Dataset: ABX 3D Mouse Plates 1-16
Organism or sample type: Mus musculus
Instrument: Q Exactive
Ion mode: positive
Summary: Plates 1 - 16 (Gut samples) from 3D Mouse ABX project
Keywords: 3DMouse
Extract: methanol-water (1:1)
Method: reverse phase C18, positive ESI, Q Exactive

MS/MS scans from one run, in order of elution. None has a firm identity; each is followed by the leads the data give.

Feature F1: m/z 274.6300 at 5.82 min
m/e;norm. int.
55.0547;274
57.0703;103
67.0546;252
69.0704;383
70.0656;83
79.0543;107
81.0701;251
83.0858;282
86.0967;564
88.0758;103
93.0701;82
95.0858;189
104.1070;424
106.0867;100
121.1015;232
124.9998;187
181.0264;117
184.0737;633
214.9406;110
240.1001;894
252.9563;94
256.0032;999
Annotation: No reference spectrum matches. Formula: undetermined. Low-mass fragments fit 70.0656 C4H8N+, 69.0704 C5H9+, 67.0546 C5H7+, 57.0703 C4H9+, 55.0547 C4H7+.

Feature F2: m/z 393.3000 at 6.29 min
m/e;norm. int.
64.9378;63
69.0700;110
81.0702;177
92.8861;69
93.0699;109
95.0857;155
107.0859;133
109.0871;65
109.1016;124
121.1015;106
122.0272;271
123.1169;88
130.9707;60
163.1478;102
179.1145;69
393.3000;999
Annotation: Tentative composition C24H41O4+. Estimated probability 0.76.
Candidates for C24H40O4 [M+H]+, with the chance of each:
  Muqubilin, CC(=CCCC1(C)CCC(C(C)C(=O)O)OO1)CCC1=C(C)CCCC1(C)C: 22%
  C=C1CCCC2C1(C)CCC(C)C2(C)CCC1(C)CCC(C(C)C(=O)O)OO1: 11%
  CC(C)=CCCC(C)=CCCC(C)=CCCC1(C)CCC(C(C)C(=O)O)OO1: 6%
  CC(=CCCC1(C)COC(C(C)C(=O)O)CO1)CCC1=C(C)CCCC1(C)C: 5%
  other: 56%
Fragment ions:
  393.3000: C24H41O4+ precursor
  163.1478: C12H19+
  123.1169: C9H15+
  121.1015: C9H13+
  109.1016: C8H13+
  107.0859: C8H11+
  95.0857: C7H11+
  93.0699: C7H9+
  81.0702: C6H9+
  69.0700: C5H9+

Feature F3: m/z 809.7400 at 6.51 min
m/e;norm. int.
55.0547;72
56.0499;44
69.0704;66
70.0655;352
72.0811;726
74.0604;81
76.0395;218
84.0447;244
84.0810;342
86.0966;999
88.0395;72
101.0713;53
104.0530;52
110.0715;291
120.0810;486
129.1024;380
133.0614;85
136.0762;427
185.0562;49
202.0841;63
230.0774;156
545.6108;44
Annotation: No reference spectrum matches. Formula: undetermined. Low-mass fragments fit 136.0762 C8H10NO+, 120.0810 C8H10N+, 110.0715 C5H8N3+, 101.0713 C4H9N2O+, 88.0395 C3H6NO2+, 86.0966 C5H12N+, 84.0810 C5H10N+, 84.0447 C4H6NO+, 76.0395 C2H6NO2+, 74.0604 C3H8NO+, 72.0811 C4H10N+, 70.0655 C4H8N+, 69.0704 C5H9+, 55.0547 C4H7+.

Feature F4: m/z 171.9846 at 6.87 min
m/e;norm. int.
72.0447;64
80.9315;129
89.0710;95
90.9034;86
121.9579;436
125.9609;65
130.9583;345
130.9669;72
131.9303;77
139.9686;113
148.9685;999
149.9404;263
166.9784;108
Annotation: Likely inorganic or metal-containing ion. Estimated probability 0.80.

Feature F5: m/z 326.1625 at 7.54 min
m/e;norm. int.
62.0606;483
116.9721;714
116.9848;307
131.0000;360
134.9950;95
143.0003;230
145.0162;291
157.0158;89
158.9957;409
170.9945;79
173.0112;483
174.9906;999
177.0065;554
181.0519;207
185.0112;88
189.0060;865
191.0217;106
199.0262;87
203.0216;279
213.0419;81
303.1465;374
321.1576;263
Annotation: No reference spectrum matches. Formula: undetermined. Low-mass fragments fit 62.0606 C2H8NO+.

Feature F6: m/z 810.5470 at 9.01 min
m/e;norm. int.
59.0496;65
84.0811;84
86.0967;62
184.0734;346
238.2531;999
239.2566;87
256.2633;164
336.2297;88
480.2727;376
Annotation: A weak lead: PI-Cer 35:1;O3, C41H80NO12P, [M+H]+. Estimated probability 0.64.
Fragment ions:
  480.2727: C22H43NO8P+
  336.2297: C16H35NO4P+
  256.2633: C16H34NO+
  238.2531: C16H32N+
  184.0734: C5H15NO4P+
  86.0967: C5H12N+
  84.0811: C5H10N+
  59.0496: C3H7O+

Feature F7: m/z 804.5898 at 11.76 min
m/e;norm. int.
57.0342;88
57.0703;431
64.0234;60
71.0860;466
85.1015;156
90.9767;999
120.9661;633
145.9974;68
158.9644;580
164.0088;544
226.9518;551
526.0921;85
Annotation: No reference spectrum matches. Formula: undetermined. Low-mass fragments fit 85.1015 C6H13+, 71.0860 C5H11+, 57.0703 C4H9+, 57.0342 C3H5O+.
